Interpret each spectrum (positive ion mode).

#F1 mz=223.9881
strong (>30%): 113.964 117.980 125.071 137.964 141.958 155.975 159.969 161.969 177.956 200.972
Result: Likely inorganic or metal-containing ion. Estimated probability 0.80. Observed at 7.1 min.

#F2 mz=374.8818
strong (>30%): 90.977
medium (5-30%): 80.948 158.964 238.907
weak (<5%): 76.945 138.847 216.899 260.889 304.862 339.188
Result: Likely inorganic or metal-containing ion. Estimated probability 0.80. Observed at 7.1 min.

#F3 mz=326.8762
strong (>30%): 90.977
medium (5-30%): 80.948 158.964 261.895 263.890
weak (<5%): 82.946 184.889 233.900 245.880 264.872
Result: Likely inorganic or metal-containing ion. Estimated probability 0.80. Observed at 7.1 min.

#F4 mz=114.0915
strong (>30%): 70.066 [C4H8N+ (C2H4O lost)] 72.081 [C4H10N+ (C2H2O lost)] 73.077 114.091 [C6H12NO+ precursor]
medium (5-30%): 56.050 [C3H6N+ (C3H6O lost)] 59.061 74.097 83.061 96.081 [C6H10N+ (H2O lost)] 97.076
Result: Likely formula C6H11NO ([M+H]+, ion C6H12NO+). Estimated probability 0.76. Observed at 7.2 min.

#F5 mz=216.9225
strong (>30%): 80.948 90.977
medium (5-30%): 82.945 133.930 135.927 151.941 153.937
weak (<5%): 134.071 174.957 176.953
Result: Likely salt cluster ion: C2O2ClF3Na3+. Estimated probability 0.97. Observed at 7.2 min.

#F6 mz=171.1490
strong (>30%): 100.112 [C6H14N+ (C3H5NO lost)]
medium (5-30%): 72.045 [C3H6NO+ (C6H13N lost)] 72.081 [C4H10N+ (C5H9NO lost)] 89.071 [C3H9N2O+ (C6H10 lost)] 101.116 128.143 [C8H18N+ (HNCO lost)] 130.061 131.930 149.940 171.149 [C9H19N2O+ precursor]
Result: Likely formula C9H18N2O ([M+H]+, ion C9H19N2O+). Estimated probability 0.90. Observed at 7.2 min.
Possible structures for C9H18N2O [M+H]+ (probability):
2-amino-N-cyclohexylpropanamide, CC(N)C(=O)NC1CCCCC1: 0.21
none of these: 0.79

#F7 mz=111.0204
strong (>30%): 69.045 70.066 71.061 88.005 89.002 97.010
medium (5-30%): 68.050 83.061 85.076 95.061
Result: Not annotated. Observed at 7.2 min.

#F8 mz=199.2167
strong (>30%): 128.143 [C8H18N+ (C4H9N lost)]
medium (5-30%): 114.957 116.975 129.147 131.974 132.970 149.985 150.980 160.964 161.082
Result: Ion formula probably C12H27N2+. Estimated probability 0.68. Observed at 7.2 min.

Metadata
Species: Homo sapiens
MS platform: Q Exactive
Material: blood plasma
Title: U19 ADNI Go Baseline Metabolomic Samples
